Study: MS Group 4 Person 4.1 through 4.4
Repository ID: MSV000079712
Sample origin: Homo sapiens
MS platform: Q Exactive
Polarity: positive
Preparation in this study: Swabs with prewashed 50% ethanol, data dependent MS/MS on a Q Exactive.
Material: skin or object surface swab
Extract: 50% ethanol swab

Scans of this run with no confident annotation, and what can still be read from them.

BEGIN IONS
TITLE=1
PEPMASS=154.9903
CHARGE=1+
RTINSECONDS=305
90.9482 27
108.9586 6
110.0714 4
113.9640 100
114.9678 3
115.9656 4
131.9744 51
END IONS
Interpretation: Reads as inorganic or metal-containing ion. (p = 0.80)

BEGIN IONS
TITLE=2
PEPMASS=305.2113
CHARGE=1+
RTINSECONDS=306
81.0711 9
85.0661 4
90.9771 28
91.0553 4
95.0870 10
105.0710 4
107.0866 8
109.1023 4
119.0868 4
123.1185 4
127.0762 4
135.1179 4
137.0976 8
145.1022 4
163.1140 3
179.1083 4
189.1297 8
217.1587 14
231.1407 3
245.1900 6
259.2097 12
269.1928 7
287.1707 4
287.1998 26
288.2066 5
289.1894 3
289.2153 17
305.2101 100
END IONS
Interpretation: Small ions: 145.1022 C11H13+, 135.1179 C10H15+, 127.0762 C7H11O2+.

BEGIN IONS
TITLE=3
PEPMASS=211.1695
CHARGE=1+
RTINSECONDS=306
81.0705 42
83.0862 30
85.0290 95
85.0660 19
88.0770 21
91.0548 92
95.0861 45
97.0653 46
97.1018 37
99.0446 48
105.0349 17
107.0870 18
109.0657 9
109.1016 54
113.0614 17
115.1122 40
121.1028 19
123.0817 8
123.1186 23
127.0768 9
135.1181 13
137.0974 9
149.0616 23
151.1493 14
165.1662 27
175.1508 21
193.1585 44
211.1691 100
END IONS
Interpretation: Ion C13H23O2+, likely [M+H]+ of C13H22O2; structure open. (p = 0.82).
Peak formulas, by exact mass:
81.0705: C6H9+
83.0862: C6H11+
85.0290: C4H5O2+
85.0660: C5H9O+
91.0548: C7H7+
95.0861: C7H11+
97.0653: C6H9O+
97.1018: C7H13+
99.0446: C5H7O2+
107.0870: C8H11+
109.0657: C7H9O+
109.1016: C8H13+
115.1122: C7H15O+ loss of C6H8O
123.0817: C8H11O+ loss of C5H12O
127.0768: C7H11O2+ loss of C6H12
135.1181: C10H15+ loss of C3H8O2
137.0974: C9H13O+ loss of C4H10O
151.1493: C11H19+ loss of C2H4O2
193.1585: C13H21O+ loss of H2O
211.1691: precursor

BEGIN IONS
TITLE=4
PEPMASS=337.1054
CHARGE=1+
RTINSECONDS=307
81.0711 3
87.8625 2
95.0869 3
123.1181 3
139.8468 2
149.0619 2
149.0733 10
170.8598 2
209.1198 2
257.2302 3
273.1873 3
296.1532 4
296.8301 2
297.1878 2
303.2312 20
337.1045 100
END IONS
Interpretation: Tentative composition C18H18NaO5+. A better scan would help confirm this.

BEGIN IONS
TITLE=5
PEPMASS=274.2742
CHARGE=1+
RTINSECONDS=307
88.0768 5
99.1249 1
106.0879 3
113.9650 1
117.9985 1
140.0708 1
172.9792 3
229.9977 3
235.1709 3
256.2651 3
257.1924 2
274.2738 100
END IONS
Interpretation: Composition C16H36NO2+; not identified further.

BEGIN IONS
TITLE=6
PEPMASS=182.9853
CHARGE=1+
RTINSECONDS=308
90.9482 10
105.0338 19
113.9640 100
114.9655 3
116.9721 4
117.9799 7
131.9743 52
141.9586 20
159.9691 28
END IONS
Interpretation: Reads as inorganic or metal-containing ion. (p = 0.80)

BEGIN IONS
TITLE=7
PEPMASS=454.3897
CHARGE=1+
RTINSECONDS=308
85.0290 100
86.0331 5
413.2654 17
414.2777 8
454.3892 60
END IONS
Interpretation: Small ions: 85.0290 C4H5O2+. Formula candidates: C27H52NO4+ (score 0.32, explains 36%).

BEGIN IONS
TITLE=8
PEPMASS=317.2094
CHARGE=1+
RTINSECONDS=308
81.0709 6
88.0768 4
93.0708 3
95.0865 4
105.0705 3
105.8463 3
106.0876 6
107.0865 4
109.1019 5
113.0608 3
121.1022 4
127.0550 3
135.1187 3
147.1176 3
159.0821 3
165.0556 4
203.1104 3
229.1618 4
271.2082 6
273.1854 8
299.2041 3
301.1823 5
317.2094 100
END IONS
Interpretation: Tentative composition C18H30NaO3+. A better scan would help confirm this.

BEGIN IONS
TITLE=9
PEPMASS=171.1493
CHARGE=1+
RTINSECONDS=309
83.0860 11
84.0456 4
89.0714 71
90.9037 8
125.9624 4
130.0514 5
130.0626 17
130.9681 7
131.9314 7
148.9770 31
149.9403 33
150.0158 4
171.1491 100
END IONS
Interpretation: Ion C9H19N2O+, likely [M+H]+ of C9H18N2O; structure open.

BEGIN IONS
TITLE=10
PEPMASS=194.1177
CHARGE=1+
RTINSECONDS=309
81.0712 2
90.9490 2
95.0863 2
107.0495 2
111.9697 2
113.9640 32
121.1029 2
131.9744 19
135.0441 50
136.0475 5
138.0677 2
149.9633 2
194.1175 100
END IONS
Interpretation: Composition C11H16NO2+; not identified further. A better scan would help confirm this.

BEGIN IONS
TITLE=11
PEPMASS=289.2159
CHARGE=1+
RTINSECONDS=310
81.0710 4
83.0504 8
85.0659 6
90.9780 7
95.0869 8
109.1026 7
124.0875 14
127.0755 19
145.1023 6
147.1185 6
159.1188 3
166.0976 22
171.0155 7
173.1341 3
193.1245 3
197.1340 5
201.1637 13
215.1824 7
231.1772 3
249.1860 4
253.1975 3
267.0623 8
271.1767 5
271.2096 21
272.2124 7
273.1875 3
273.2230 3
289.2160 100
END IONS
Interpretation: Tentative composition C19H29O2+.

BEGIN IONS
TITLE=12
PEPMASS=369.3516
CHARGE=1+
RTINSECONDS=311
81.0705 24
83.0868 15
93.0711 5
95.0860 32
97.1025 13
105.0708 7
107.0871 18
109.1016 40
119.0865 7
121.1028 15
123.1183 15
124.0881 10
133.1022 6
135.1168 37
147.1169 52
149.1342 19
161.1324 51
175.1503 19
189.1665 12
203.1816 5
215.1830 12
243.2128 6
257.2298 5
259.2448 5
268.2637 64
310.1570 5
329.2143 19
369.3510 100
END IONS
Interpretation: Small ions: 147.1169 C11H15+, 135.1168 C10H15+, 133.1022 C10H13+, 119.0865 C9H11+, 109.1016 C8H13+, 105.0708 C8H9+, 95.0860 C7H11+, 81.0705 C6H9+.

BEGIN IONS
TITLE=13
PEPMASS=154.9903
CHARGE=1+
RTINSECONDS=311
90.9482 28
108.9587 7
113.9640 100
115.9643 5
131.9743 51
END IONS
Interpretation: Reads as inorganic or metal-containing ion. (p = 0.80)

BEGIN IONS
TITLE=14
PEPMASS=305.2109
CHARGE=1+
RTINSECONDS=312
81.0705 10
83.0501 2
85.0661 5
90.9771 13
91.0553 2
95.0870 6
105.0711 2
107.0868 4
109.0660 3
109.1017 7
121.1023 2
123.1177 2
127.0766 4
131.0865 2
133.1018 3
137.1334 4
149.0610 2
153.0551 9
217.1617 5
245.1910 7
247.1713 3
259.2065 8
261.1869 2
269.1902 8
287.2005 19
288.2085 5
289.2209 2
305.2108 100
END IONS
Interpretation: Composition C19H29O3+; not identified further. (p = 0.99).
Peak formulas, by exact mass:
81.0705: C6H9+
83.0501: C5H7O+
85.0661: C5H9O+
91.0553: C7H7+
105.0711: C8H9+
107.0868: C8H11+
109.0660: C7H9O+
109.1017: C8H13+
121.1023: C9H13+
123.1177: C9H15+
127.0766: C7H11O2+
131.0865: C10H11+
133.1018: C10H13+
137.1334: C10H17+
149.0610: C9H9O2+
153.0551: C8H9O3+
245.1910: C17H25O+ loss of C2H4O2
259.2065: C18H27O+ loss of CH2O2
261.1869: C17H25O2+ loss of C2H4O
269.1902: C19H25O+ loss of 2 H2O
305.2108: precursor

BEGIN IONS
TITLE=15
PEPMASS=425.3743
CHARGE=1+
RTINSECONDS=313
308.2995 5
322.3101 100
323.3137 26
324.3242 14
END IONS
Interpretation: Composition C25H49N2O3+; not identified further. A better scan would help confirm this.

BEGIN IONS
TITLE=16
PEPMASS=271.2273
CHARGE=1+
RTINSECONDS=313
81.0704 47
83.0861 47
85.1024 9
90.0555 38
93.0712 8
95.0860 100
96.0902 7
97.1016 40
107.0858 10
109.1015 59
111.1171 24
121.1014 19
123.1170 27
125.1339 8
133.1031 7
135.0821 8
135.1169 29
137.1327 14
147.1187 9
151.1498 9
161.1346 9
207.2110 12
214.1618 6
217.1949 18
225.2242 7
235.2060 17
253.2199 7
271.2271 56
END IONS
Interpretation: Ion C16H31O3+, likely [M+H]+ of C16H30O3; structure open. (p = 0.89).
Peak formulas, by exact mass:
81.0704: C6H9+
83.0861: C6H11+
85.1024: C6H13+
93.0712: C7H9+
95.0860: C7H11+
97.1016: C7H13+
107.0858: C8H11+
109.1015: C8H13+
111.1171: C8H15+
121.1014: C9H13+
123.1170: C9H15+
125.1339: C9H17+
135.1169: C10H15+
137.1327: C10H17+
207.2110: C15H27+ loss of CH2O2 + H2O
235.2060: C16H27O+ loss of 2 H2O
271.2271: precursor

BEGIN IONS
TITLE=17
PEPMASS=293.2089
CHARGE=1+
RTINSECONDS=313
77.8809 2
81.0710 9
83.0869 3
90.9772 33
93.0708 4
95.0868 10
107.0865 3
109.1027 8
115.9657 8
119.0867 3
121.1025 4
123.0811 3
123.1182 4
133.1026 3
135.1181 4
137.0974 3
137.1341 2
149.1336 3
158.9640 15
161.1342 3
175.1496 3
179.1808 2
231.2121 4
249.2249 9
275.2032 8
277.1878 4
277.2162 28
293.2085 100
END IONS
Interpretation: Tentative composition C16H30NaO3+. This ion alone may not settle the call.

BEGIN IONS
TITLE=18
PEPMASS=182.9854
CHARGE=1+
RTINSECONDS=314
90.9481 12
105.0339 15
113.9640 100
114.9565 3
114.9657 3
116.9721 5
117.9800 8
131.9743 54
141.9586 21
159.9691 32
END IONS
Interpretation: Reads as inorganic or metal-containing ion. (p = 0.80)

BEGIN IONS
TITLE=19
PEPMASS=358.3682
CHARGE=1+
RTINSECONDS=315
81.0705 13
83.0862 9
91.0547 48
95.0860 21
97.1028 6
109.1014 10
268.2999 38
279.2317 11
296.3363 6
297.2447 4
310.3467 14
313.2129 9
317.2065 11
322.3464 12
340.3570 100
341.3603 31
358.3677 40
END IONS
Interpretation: Composition C22H48NO2+; not identified further.
